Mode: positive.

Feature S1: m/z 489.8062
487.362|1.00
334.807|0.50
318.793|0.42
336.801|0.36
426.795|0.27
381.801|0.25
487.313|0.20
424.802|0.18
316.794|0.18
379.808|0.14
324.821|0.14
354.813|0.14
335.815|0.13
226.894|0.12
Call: Reads as inorganic or metal-containing ion. Confidence 0.80. RT 725 s.

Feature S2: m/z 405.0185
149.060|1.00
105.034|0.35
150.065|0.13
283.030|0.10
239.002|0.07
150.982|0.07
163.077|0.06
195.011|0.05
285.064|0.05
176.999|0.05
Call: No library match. Formula candidates: C12H13N4O8S2+ (score 0.23, explains 100%). RT 749 s.

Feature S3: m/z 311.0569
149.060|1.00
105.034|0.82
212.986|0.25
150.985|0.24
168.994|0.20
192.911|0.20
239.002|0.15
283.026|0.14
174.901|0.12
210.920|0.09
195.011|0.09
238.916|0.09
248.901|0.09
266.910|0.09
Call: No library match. Formula candidates: C14H15O6S+ (score 0.21, explains 65%). Precursor loses C2H4 to 283.026. RT 747 s.

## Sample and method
Source: Homo sapiens
Mass spectrometer: maXis
Preparation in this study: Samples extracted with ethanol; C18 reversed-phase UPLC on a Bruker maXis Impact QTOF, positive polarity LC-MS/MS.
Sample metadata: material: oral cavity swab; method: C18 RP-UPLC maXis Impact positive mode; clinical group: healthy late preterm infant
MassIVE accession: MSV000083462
